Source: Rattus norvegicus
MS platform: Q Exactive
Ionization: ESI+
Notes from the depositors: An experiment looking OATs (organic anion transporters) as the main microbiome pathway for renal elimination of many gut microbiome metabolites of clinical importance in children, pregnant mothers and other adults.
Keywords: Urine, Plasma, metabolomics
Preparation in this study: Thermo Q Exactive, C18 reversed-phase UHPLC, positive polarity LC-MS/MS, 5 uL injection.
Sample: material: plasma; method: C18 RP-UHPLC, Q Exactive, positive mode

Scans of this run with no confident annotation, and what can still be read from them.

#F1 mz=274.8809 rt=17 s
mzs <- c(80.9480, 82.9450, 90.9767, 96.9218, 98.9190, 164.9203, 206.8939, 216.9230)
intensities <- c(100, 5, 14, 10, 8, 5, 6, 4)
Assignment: Likely inorganic or metal-containing ion. (p = 0.80)

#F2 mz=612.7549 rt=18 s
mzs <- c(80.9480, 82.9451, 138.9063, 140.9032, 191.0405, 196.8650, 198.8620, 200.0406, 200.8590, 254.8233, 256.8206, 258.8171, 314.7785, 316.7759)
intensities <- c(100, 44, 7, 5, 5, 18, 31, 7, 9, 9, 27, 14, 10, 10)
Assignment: Likely inorganic or metal-containing ion. (p = 0.80)

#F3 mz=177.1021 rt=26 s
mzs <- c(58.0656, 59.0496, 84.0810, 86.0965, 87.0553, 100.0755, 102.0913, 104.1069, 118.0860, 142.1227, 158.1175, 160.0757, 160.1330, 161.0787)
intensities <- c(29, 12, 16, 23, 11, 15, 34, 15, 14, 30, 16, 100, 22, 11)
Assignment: Losses from the precursor: NH3 to 160.0757. Peaks explained: 160.0757 C10H10NO+, 100.0755 C5H10NO+, 87.0553 C3H7N2O+, 84.0810 C5H10N+, 59.0496 C3H7O+, 58.0656 C3H8N+. Ion C10H13N2O+, likely [M+H]+ of C10H12N2O; structure open. (p = 0.71)

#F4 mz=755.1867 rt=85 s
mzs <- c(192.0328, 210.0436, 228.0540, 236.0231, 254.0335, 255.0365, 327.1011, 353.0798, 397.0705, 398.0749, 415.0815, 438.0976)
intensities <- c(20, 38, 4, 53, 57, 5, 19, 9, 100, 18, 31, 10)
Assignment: Tentative formulas, best first: C23H40N4O22P+, score 0.08.

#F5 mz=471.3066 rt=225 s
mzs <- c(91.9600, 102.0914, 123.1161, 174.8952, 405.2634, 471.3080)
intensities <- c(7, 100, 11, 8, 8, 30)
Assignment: Ion C24H43N2O7+, likely [M+H]+ of C24H42N2O7; structure open. This scan alone may not settle the call. (p = 0.74)

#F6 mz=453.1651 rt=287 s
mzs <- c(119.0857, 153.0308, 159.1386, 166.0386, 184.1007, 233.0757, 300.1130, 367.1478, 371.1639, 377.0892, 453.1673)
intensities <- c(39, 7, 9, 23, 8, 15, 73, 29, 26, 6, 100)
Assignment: Low-mass fragments fit 159.1386 C9H19O2+, 119.0857 C9H11+. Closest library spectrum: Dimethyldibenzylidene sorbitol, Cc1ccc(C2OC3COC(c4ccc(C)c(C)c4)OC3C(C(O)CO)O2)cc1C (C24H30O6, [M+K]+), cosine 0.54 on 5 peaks; too weak to name it.

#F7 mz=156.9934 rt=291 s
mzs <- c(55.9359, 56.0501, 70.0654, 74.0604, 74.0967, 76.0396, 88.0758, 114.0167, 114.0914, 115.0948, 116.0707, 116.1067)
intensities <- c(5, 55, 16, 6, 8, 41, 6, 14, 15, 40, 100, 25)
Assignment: No confident match or formula.

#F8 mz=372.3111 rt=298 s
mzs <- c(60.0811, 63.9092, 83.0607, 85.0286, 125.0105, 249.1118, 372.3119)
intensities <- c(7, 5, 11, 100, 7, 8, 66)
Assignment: Peaks explained: 85.0286 C4H5O2+, 60.0811 C3H10N+. Tentative composition C21H42NO4+. Likely class: Fatty Acyls. (p = 0.72)

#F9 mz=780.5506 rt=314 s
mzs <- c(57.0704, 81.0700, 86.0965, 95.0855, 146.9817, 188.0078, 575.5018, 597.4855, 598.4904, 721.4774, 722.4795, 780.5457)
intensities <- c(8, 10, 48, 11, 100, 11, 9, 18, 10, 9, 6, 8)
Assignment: Main product ions: 146.9817 C2H5NaO4P+, 86.0965 C5H12N+. Ion C42H80NNaO8P+, likely [M+Na]+ of C42H80NO8P; structure open. Likely class: Glycerophospholipids. (p = 0.76)
